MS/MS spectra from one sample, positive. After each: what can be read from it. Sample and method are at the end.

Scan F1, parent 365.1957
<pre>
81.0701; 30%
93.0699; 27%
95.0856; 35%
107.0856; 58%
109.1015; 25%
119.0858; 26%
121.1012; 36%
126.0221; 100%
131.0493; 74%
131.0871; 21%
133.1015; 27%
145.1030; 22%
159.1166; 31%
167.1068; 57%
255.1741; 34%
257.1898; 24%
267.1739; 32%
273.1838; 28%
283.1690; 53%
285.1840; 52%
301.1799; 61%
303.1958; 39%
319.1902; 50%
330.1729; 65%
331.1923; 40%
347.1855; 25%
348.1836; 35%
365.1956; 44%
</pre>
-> Neutral losses: H2O to 347.1855, CH2O2 to 319.1902, CH2O2 + H2O to 301.1799. Fragments with one fitting formula: 159.1166 C12H15+, 133.1015 C10H13+, 121.1012 C9H13+, 119.0858 C9H11+, 109.1015 C8H13+, 107.0856 C8H11+, 95.0856 C7H11+, 93.0699 C7H9+, 81.0701 C6H9+. Observed at 3.7 min.

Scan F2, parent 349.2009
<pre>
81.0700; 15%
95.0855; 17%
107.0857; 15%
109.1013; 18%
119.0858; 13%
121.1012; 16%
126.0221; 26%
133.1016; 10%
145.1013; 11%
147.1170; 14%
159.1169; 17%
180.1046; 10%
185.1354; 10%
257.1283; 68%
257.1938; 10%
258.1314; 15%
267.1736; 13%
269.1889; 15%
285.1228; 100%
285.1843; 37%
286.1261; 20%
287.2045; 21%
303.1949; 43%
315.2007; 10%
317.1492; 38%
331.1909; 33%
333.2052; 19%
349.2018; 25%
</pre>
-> C20H29O5+; most likely C20H28O5 as [M+H]+. No structure assigned. Observed at 3.6 min.

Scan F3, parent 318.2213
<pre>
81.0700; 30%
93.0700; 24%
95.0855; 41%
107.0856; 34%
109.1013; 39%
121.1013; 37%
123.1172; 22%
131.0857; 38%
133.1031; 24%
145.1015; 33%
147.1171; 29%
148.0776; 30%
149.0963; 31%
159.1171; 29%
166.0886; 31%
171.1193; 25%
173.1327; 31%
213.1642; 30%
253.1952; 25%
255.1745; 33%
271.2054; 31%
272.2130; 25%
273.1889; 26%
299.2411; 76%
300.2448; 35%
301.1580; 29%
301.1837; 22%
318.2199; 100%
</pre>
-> Fragments with one fitting formula: 173.1327 C13H17+, 159.1171 C12H15+, 147.1171 C11H15+, 145.1015 C11H13+, 131.0857 C10H11+, 123.1172 C9H15+, 121.1013 C9H13+, 109.1013 C8H13+, 107.0856 C8H11+, 95.0855 C7H11+, 93.0700 C7H9+, 81.0700 C6H9+. Observed at 3.6 min.

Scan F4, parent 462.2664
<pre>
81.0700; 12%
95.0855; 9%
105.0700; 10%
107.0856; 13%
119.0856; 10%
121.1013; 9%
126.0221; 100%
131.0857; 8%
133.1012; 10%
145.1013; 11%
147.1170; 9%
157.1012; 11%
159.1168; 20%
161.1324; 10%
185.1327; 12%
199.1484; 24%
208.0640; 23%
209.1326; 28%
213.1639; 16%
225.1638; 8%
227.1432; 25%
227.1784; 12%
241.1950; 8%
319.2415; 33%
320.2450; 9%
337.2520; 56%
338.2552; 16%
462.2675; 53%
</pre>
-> Ion formula probably C26H40NO4S+. Confidence 0.64. Observed at 3.6 min.
Fragment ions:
- 81.0700 = C6H9+
- 95.0855 = C7H11+
- 105.0700 = C8H9+
- 107.0856 = C8H11+
- 119.0856 = C9H11+
- 121.1013 = C9H13+
- 126.0221 = C2H8NO3S+
- 131.0857 = C10H11+
- 133.1012 = C10H13+
- 145.1013 = C11H13+
- 147.1170 = C11H15+
- 157.1012 = C12H13+
- 159.1168 = C12H15+
- 161.1324 = C12H17+
- 185.1327 = C14H17+
- 199.1484 = C15H19+
- 208.0640 = C7H14NO4S+
- 209.1326 = C16H17+
- 213.1639 = C16H21+
- 225.1638 = C17H21+
- 227.1432 = C16H19O+
- 227.1784 = C17H23+
- 241.1950 = C18H25+
- 319.2415 = C24H31+
- 337.2520 = C24H33O+
- 462.2675 = C26H40NO4S+ (precursor)

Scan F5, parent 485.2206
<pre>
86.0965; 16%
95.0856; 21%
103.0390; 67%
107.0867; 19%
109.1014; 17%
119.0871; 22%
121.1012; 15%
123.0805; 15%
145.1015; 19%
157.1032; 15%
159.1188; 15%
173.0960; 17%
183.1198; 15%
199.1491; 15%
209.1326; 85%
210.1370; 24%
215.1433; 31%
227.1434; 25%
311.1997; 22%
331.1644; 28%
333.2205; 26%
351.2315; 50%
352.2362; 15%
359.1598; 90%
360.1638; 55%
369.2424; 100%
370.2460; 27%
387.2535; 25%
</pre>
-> Fragments with one fitting formula: 145.1015 C11H13+, 121.1012 C9H13+, 109.1014 C8H13+, 103.0390 C4H7O3+, 95.0856 C7H11+, 86.0965 C5H12N+. Often a marker: 86.0965 (leucine or isoleucine immonium); isomers are possible. Observed at 3.5 min.

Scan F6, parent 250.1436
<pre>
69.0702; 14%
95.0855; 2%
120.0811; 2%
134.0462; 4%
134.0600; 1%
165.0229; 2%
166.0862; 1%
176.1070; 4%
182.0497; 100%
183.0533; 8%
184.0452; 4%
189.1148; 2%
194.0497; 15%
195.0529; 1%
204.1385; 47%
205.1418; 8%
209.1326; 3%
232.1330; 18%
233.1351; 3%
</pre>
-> Composition C14H20NO3+; not identified further. Observed at 3.7 min.

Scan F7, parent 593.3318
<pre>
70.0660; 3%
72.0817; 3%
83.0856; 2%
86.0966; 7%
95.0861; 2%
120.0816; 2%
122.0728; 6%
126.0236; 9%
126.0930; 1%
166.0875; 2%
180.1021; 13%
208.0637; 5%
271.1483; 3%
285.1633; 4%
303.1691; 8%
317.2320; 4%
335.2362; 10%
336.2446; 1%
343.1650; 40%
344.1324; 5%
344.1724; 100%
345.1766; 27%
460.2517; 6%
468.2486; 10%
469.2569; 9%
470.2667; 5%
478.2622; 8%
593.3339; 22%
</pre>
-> C33H45N4O6+; most likely C33H44N4O6 as [M+H]+. No structure assigned. Class: Tetrapyrroles and derivatives. Confidence 0.71. Observed at 3.7 min.
Ranked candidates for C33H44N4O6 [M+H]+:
- CCC1=C(C)C(Cc2[nH]c(C=C3N=C(CC4NC(=O)C(C)C4CC)C(C)=C3CCC(=O)O)c(CCC(=O)O)c2C)NC1=O (in silico) (0.16)
- none of these (0.84)
Fragment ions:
- 86.0966 = C5H12N+
- 180.1021 = C10H14NO2+
- 285.1633 = C22H21+
- 303.1691 = C17H23N2O3+
- 335.2362 = C24H31O+
- 343.1650 = C19H23N2O4+
- 344.1724 = C19H24N2O4+•
- 468.2486 = C26H34N3O5+
- 469.2569 = C28H37O6+
- 593.3339 = C33H45N4O6+ (precursor)

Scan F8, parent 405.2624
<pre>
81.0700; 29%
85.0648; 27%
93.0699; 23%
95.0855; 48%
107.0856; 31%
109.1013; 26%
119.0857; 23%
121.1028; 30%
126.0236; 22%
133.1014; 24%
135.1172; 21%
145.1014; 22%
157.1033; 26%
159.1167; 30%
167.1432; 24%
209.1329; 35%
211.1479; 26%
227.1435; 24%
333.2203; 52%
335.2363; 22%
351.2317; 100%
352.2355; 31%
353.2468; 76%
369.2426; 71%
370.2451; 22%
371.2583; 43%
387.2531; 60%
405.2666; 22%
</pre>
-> Neutral losses: H2O to 387.2531, 2 H2O to 369.2426, 3 H2O to 351.2317. Fragments with one fitting formula: 159.1167 C12H15+, 145.1014 C11H13+, 135.1172 C10H15+, 133.1014 C10H13+, 119.0857 C9H11+, 109.1013 C8H13+, 107.0856 C8H11+, 95.0855 C7H11+, 93.0699 C7H9+, 81.0700 C6H9+. Observed at 3.5 min.

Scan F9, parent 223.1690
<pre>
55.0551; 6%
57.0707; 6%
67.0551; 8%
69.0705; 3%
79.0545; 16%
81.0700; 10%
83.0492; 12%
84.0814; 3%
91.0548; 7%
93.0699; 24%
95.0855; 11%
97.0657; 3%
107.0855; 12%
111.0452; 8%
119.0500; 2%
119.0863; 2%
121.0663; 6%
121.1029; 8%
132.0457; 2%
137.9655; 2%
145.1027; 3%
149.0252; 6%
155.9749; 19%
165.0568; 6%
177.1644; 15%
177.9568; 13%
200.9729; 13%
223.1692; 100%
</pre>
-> Neutral losses: CH2O2 to 177.1644. Fragments with one fitting formula: 119.0863 C9H11+, 107.0855 C8H11+, 97.0657 C6H9O+, 95.0855 C7H11+, 93.0699 C7H9+, 91.0548 C7H7+, 81.0700 C6H9+, 79.0545 C6H7+, 69.0705 C5H9+, 67.0551 C5H7+, 57.0707 C4H9+, 55.0551 C4H7+. Often a marker: 91.0548 (benzyl or tropylium); isomers are possible. Observed at 3.6 min.

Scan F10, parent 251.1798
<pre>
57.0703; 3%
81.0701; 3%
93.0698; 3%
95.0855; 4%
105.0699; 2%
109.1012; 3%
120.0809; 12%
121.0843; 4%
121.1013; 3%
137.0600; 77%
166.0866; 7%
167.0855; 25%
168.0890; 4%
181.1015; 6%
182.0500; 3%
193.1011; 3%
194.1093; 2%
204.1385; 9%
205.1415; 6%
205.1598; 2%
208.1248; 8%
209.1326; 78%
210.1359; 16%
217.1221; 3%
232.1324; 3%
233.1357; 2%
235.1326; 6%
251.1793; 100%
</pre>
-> Neutral losses: C3H6 to 209.1326. Observed at 3.6 min.

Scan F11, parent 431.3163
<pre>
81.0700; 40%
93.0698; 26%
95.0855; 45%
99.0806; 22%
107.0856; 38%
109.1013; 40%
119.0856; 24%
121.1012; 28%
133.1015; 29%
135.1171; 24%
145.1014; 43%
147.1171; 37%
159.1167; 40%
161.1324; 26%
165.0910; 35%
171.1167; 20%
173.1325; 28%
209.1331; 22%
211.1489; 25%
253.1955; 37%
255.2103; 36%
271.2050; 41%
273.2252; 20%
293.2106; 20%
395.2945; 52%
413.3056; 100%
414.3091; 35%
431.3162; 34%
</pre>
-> Neutral losses: H2O to 413.3056, 2 H2O to 395.2945. Fragments with one fitting formula: 173.1325 C13H17+, 171.1167 C13H15+, 161.1324 C12H17+, 159.1167 C12H15+, 147.1171 C11H15+, 145.1014 C11H13+, 135.1171 C10H15+, 133.1015 C10H13+, 121.1012 C9H13+, 119.0856 C9H11+, 109.1013 C8H13+, 107.0856 C8H11+, 95.0855 C7H11+, 93.0698 C7H9+, 81.0700 C6H9+. Observed at 3.6 min.

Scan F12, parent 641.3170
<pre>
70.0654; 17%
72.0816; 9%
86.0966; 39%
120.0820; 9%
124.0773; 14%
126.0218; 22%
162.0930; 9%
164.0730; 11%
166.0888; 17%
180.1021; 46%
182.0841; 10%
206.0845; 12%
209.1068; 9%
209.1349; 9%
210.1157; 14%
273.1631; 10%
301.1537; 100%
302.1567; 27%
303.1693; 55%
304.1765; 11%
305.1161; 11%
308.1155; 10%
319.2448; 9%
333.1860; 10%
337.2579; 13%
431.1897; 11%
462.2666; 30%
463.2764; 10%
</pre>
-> Fragments with one fitting formula: 86.0966 C5H12N+, 72.0816 C4H10N+, 70.0654 C4H8N+. Often a marker: 86.0966 (leucine or isoleucine immonium), 70.0654 (proline immonium); isomers are possible. Observed at 3.7 min.

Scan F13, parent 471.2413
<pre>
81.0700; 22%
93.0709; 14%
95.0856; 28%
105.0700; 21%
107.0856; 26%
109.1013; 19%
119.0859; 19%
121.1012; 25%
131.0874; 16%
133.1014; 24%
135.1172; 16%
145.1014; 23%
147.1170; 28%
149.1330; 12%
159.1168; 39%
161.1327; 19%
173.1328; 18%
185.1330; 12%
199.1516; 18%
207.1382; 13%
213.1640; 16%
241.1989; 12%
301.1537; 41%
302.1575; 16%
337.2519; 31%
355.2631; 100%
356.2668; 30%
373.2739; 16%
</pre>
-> Ion formula probably C24H39O7S+. Class: Steroids and steroid derivatives. Confidence 0.74. Observed at 3.7 min.
Fragment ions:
- 81.0700 = C6H9+
- 93.0709 = C7H9+
- 95.0856 = C7H11+
- 105.0700 = C8H9+
- 107.0856 = C8H11+
- 109.1013 = C8H13+
- 119.0859 = C9H11+
- 121.1012 = C9H13+
- 133.1014 = C10H13+
- 135.1172 = C10H15+
- 145.1014 = C11H13+
- 147.1170 = C11H15+
- 149.1330 = C11H17+
- 159.1168 = C12H15+
- 161.1327 = C12H17+
- 173.1328 = C13H17+
- 185.1330 = C14H17+
- 199.1516 = C12H23S+
- 207.1382 = C13H19O2+
- 213.1640 = C16H21+
- 241.1989 = C15H29S+
- 373.2739 = C24H37O3+

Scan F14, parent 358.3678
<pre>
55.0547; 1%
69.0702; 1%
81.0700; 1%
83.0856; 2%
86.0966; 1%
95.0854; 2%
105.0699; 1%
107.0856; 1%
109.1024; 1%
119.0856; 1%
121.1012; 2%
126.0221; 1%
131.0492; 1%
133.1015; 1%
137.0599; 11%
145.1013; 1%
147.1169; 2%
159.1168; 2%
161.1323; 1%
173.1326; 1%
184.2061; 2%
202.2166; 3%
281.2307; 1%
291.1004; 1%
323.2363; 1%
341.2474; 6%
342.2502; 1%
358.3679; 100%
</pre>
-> Ion formula probably C22H48NO2+. This scan alone may not settle the call. Observed at 3.6 min.

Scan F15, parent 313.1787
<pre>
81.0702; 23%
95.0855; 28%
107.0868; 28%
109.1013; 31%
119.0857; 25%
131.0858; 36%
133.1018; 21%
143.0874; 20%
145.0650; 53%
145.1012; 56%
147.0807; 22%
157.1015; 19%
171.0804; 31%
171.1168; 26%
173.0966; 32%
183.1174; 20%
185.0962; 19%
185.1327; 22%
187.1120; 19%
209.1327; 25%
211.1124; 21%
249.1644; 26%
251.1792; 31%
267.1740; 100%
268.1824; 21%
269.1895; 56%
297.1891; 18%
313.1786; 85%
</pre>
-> Neutral losses: CO2 to 269.1895, CH2O2 to 267.1740, CH2O2 + H2O to 249.1644. Fragments with one fitting formula: 171.1168 C13H15+, 157.1015 C12H13+, 145.1012 C11H13+, 133.1018 C10H13+, 131.0858 C10H11+, 119.0857 C9H11+, 109.1013 C8H13+, 95.0855 C7H11+, 81.0702 C6H9+. Observed at 3.7 min.

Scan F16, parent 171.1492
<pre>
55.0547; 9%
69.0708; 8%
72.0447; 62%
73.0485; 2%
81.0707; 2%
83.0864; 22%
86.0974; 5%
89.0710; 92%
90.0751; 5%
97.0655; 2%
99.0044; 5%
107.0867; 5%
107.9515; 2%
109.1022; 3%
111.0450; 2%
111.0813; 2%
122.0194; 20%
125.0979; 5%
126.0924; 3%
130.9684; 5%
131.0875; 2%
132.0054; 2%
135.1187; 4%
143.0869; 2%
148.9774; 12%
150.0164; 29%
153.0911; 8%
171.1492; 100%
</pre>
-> Tentatively 3-Cyclohexyl-1,1-dimethylurea, CN(C)C(=O)NC1CCCCC1 (C9H18N2O, [M+H]+). Confidence 0.62. Observed at 3.6 min.
Ranked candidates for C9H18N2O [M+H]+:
- 3-Cyclohexyl-1,1-dimethylurea, CN(C)C(=O)NC1CCCCC1 (0.62)
- none of these (0.38)
Fragment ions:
- 55.0547 = C4H7+
- 69.0708 = C5H9+
- 72.0447 = C3H6NO+
- 83.0864 = C6H11+
- 86.0974 = C5H12N+
- 89.0710 = C3H9N2O+
- 107.0867 = C8H11+
- 171.1492 = C9H19N2O+ (precursor)

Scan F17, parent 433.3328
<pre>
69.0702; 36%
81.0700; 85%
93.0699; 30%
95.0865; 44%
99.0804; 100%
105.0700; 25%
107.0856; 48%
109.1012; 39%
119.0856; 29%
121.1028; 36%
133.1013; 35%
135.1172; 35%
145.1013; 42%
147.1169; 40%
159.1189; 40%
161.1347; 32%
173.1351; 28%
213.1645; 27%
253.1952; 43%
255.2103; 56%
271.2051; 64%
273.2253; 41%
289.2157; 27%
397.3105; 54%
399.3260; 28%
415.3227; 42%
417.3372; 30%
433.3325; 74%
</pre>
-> Neutral losses: H2O to 415.3227, 2 H2O to 397.3105. Fragments with one fitting formula: 147.1169 C11H15+, 145.1013 C11H13+, 135.1172 C10H15+, 133.1013 C10H13+, 119.0856 C9H11+, 109.1012 C8H13+, 107.0856 C8H11+, 105.0700 C8H9+, 95.0865 C7H11+, 93.0699 C7H9+, 81.0700 C6H9+, 69.0702 C5H9+. Observed at 3.6 min.

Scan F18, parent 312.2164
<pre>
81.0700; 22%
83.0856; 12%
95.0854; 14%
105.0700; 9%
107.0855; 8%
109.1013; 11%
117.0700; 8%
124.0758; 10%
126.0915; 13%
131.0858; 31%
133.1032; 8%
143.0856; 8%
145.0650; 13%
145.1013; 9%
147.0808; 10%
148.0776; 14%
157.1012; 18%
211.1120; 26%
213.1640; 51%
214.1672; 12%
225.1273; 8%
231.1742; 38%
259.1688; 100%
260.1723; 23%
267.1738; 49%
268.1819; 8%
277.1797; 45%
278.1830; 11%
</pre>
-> C17H30NO4+; most likely C17H26O4 as [M+NH4]+. No structure assigned. Confidence 0.82. Observed at 3.6 min.
Fragment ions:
- 81.0700 = C6H9+
- 83.0856 = C6H11+
- 95.0854 = C7H11+
- 105.0700 = C8H9+
- 107.0855 = C8H11+
- 109.1013 = C8H13+
- 117.0700 = C9H9+
- 131.0858 = C10H11+
- 143.0856 = C11H11+
- 145.0650 = C10H9O+
- 145.1013 = C11H13+
- 147.0808 = C10H11O+
- 157.1012 = C12H13+
- 213.1640 = C16H21+
- 231.1742 = C16H23O+
- 259.1688 = C17H23O2+
- 277.1797 = C17H25O3+

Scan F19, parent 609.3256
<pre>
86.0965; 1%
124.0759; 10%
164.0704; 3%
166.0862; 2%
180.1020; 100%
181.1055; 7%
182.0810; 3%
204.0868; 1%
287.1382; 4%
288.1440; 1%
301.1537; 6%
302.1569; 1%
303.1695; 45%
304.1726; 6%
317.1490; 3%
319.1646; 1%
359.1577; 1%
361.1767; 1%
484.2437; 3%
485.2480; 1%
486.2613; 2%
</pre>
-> Ion formula probably C33H45N4O7+. Class: Tetrapyrroles and derivatives. Confidence 0.87. Observed at 3.6 min.
Fragment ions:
- 124.0759 = C7H10NO+
- 180.1020 = C10H14NO2+
- 301.1537 = C17H21N2O3+
- 303.1695 = C17H23N2O3+

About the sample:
Sample origin: Mus musculus
Instrument: Q-Exactive
Preparation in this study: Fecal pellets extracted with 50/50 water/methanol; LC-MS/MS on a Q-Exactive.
Sample: latitude and longitude as deposited: 32.84 N, 117.26 W; extract: 50/50 water/methanol; dose: 6 weeks; genotype: LDLR knockout; medium: high-fat diet; time: collection 2; setting: In chamber; material: feces; cage: 5; treatment: intermittent hypoxia (IHH)
Title: Mouse Fecal Metabolites
